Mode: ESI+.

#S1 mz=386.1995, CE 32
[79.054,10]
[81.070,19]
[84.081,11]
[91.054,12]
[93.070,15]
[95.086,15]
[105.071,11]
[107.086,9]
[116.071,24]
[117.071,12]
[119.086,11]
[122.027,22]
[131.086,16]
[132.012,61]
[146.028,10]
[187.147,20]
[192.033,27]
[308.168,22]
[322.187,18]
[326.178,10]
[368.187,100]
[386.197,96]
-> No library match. Formula: undetermined. Neutral losses: C2H4O2 to 326.178. Fragments with one fitting formula: 131.086 C10H11+, 119.086 C9H11+, 117.071 C9H9+, 116.071 C5H10NO2+, 107.086 C8H11+, 95.086 C7H11+, 93.070 C7H9+, 91.054 C7H7+, 84.081 C5H10N+, 81.070 C6H9+, 79.054 C6H7+. Eluted at 650 s.

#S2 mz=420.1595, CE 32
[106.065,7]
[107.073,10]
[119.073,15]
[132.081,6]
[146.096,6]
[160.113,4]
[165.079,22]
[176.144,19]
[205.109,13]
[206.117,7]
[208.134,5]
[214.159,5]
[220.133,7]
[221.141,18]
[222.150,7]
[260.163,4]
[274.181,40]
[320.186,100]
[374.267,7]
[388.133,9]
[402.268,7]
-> Reads as iron adduct ion (FeC18H35NO4Cl+). A better scan would help confirm this. The spectrum may be mixed. Eluted at 650 s.

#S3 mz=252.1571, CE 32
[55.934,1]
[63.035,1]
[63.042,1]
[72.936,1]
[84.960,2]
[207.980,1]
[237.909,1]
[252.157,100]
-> Ion formula C12H23NNaO3+; adduct and structure open. This ion alone may not settle the call. Eluted at 651 s.

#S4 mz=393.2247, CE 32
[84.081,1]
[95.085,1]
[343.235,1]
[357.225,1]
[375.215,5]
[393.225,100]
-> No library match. Formula: undetermined. Neutral losses: H2O to 375.215. Fragments with one fitting formula: 95.085 C7H11+, 84.081 C5H10N+. Eluted at 653 s.

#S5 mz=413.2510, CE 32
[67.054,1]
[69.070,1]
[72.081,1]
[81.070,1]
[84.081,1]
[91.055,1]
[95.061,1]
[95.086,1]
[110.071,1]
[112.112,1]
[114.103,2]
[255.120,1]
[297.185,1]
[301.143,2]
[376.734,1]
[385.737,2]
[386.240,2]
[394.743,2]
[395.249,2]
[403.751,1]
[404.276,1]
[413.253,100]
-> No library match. Formula: undetermined. Neutral losses: HCN to 386.240. Fragments with one fitting formula: 114.103 C5H12N3+, 112.112 C7H14N+, 95.086 C7H11+, 95.061 C5H7N2+, 84.081 C5H10N+, 81.070 C6H9+, 72.081 C4H10N+, 69.070 C5H9+, 67.054 C5H7+. Commonly read as 84.081 (lysine or pipecolate immonium), though other structures fit. Eluted at 653 s.

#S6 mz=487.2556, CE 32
[67.054,7] (C5H7+)
[79.054,11] (C6H7+)
[81.070,16] (C6H9+)
[91.054,8] (C7H7+)
[93.070,17] (C7H9+)
[105.070,10] (C8H9+)
[109.065,6] (C7H9O+)
[117.070,8] (C9H9+)
[119.086,7] (C9H11+)
[131.086,11] (C10H11+)
[133.065,9] (C9H9O+)
[145.102,7] (C11H13+)
[153.041,33] (C5H5N4O2+)
[159.081,9] (C11H11O+)
[191.142,8] (C13H19O+)
[203.144,8] (C14H19O+)
[215.143,23] (C15H19O+)
[275.201,11] (C18H27O2+)
[281.190,14] (C20H25O+)
[299.200,35] (C20H27O2+)
[451.234,9] (C25H31N4O4+ (2 H2O lost))
[469.245,100] (C25H33N4O5+ (H2O lost))
-> Tentative composition C25H35N4O6+. Eluted at 653 s.

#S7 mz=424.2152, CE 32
[67.054,7] (C5H7+)
[81.070,7] (C6H9+)
[126.022,62] (C2H8NO3S+)
[129.070,7] (C10H9+)
[131.086,7] (C10H11+)
[145.065,7] (C10H9O+)
[155.086,7] (C12H11+)
[159.081,9] (C11H11O+)
[169.101,8] (C13H13+)
[173.097,8] (C12H13O+)
[183.117,8] (C14H15+)
[201.128,8] (C14H17O+)
[203.143,10] (C14H19O+)
[215.144,21]
[239.183,7] (C15H27S+)
[253.194,7]
[257.190,8] (C18H25O+)
[263.176,7]
[271.206,12] (C19H27O+)
[281.190,30] (C20H25O+)
[299.201,100] (C20H27O2+)
[406.198,11]
-> Tentative composition C22H34NO5S+. Eluted at 654 s.

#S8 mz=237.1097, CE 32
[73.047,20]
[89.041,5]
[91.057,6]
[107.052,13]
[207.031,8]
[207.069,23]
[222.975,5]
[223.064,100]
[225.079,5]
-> Reads as siloxane background ion. The spectrum may be mixed. Eluted at 655 s.

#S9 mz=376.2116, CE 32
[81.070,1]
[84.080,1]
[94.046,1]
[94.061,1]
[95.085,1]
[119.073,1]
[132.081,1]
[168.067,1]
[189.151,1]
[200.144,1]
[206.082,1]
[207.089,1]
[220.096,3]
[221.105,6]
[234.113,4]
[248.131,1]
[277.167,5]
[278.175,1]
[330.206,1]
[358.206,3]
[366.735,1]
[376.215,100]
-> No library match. Formula candidates: C21H30NO5+ (score 0.91, explains 79%). Top candidate: [M+H]+ of C21H29NO5. Assuming C21H30NO5+: peaks explained: 330.206 C20H28NO3+, 278.175 C16H24NO3+, 234.113 C13H16NO3+, 220.096 C12H14NO3+, 206.082 C11H12NO3+, 200.144 C14H18N+, 132.081 C9H10N+, 95.085 C7H11+, 84.080 C5H10N+, 81.070 C6H9+. The spectrum may be mixed. Eluted at 655 s.

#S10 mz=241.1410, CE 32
[183.913,9]
[209.115,100] (C10H18NaO3+ (CH4O lost))
[241.142,55] (precursor)
-> Tentative composition C11H22NaO4+. A better scan would help confirm this. Eluted at 656 s.

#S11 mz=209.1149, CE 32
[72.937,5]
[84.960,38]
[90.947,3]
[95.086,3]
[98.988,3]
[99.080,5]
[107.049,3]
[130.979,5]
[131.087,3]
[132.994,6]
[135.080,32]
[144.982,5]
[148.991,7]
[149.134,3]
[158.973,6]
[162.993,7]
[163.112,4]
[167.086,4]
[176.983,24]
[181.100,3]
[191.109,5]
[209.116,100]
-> Ion formula C10H18NaO3+; adduct and structure open. This ion alone may not settle the call. Eluted at 656 s.

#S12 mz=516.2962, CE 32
[93.070,4] (C7H9+)
[110.072,7]
[123.044,7] (C7H7O2+)
[130.123,6] (C7H16NO+)
[135.066,5] (C5H11O4+)
[136.072,5]
[147.044,4] (C9H7O2+)
[156.077,7]
[165.055,13] (C9H9O3+)
[230.155,6] (C15H20NO+)
[248.165,88] (C15H22NO2+)
[294.170,100] (C16H24NO4+)
[452.291,6]
[498.296,24]
-> Tentative composition C29H42NO7+. A better scan would help confirm this. Eluted at 656 s.
Ranked candidates for C29H41NO7 [M+H]+: CCC(C)C(C(=O)O)N1Cc2c(cc(O)c3c2OC2(C3)C(C)CCC3C(C)(C)C(O)C(O)CC32C)C1=O: 29% | none of these: 71%

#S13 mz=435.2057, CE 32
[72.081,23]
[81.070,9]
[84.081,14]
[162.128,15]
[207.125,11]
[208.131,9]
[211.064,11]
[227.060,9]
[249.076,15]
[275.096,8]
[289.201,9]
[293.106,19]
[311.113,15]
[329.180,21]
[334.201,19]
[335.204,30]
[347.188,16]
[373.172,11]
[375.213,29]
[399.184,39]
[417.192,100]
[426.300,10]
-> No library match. Formula: undetermined. Fragments with one fitting formula: 162.128 C11H16N+, 84.081 C5H10N+, 81.070 C6H9+, 72.081 C4H10N+. Eluted at 658 s.

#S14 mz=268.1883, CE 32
[236.162,100] (C12H23NNaO2+ (CH4O lost))
[268.189,50] (precursor)
-> Tentative composition C13H27NNaO3+. Eluted at 659 s.

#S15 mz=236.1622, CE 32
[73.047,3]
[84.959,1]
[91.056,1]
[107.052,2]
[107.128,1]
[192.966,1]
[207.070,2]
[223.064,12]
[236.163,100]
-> Reads as siloxane background ion. Eluted at 660 s.

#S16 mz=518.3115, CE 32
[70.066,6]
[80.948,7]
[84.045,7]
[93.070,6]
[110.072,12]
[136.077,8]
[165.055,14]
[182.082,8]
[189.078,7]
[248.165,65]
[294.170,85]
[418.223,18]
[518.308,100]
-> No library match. Formula: undetermined. Fragments with one fitting formula: 93.070 C7H9+, 84.045 C4H6NO+, 70.066 C4H8N+. Eluted at 661 s.

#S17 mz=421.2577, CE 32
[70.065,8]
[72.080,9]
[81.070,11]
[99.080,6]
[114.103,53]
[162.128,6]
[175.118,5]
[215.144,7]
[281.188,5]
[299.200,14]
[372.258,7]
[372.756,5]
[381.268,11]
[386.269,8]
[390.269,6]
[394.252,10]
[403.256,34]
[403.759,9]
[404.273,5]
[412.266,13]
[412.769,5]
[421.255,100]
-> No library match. Formula: undetermined. Fragments with one fitting formula: 162.128 C11H16N+, 114.103 C5H12N3+, 99.080 C6H11O+, 81.070 C6H9+, 72.080 C4H10N+, 70.065 C4H8N+. Commonly read as 70.065 (proline immonium), though other structures fit. The spectrum may be mixed. Eluted at 662 s.

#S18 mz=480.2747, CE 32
[81.070,3] (C6H9+)
[84.081,4] (C5H10N+)
[105.070,2] (C8H9+)
[120.081,4] (C8H10N+)
[171.119,2]
[198.127,3] (C14H16N+)
[204.140,3]
[216.138,7] (C14H18NO+)
[244.134,2] (C15H18NO2+)
[255.125,2] (C16H17NO2+•)
[262.143,4]
[268.133,7] (C17H18NO2+)
[280.134,2] (C18H18NO2+)
[294.147,2] (C16H22O5+•)
[308.203,3]
[353.195,4]
[354.205,2]
[434.271,3] (C28H36NO3+ (CH2O2 lost))
[436.294,2]
[448.308,6]
[462.281,3]
[480.276,100] (precursor)
-> C29H38NO5+; most likely C29H37NO5 as [M+H]+. No structure assigned. Eluted at 665 s.

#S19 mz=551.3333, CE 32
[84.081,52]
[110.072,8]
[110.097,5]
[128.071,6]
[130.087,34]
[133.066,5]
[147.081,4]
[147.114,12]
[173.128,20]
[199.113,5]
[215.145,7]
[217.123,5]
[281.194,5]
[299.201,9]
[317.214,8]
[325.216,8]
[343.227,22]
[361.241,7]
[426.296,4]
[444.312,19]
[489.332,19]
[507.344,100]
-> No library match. Formula: undetermined. Neutral losses: CO2 to 507.344. Fragments with one fitting formula: 130.087 C6H12NO2+, 128.071 C6H10NO2+, 84.081 C5H10N+. Commonly read as 84.081 (lysine or pipecolate immonium), though other structures fit. Eluted at 666 s.

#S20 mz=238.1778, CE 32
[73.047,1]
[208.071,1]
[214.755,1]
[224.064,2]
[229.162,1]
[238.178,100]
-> Ion formula C12H25NNaO2+; adduct and structure open. This ion alone may not settle the call. Eluted at 666 s.

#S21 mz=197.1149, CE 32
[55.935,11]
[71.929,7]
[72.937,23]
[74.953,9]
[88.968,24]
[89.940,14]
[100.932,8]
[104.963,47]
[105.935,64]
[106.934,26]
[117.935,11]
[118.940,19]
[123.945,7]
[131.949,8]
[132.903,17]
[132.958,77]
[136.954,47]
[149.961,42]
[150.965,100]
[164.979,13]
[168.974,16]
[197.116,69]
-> Reads as inorganic or metal-containing ion. Eluted at 666 s.

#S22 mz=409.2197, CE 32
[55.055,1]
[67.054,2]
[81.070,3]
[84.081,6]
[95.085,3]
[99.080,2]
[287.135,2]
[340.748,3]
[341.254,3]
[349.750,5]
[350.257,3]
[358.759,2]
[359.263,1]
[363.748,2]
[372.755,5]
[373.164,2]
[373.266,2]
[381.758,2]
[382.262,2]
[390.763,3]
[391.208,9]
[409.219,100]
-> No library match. Formula: undetermined. Fragments with one fitting formula: 99.080 C6H11O+, 95.085 C7H11+, 84.081 C5H10N+, 81.070 C6H9+, 67.054 C5H7+, 55.055 C4H7+. Commonly read as 84.081 (lysine or pipecolate immonium), though other structures fit. The spectrum may be mixed. Eluted at 667 s.

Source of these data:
Species: Homo sapiens
MS platform: Thermo Q Exactive HF-X Orbitrap
Material: seminal plasma
Birth outcome: Live birth
Clinical group: low semen quality
Sample: chromatography: Reversed phase; Acquity UPLC HSS T3 C18 (100 x 2.1mm, 1.8um); seminal quality: LSQ
Study: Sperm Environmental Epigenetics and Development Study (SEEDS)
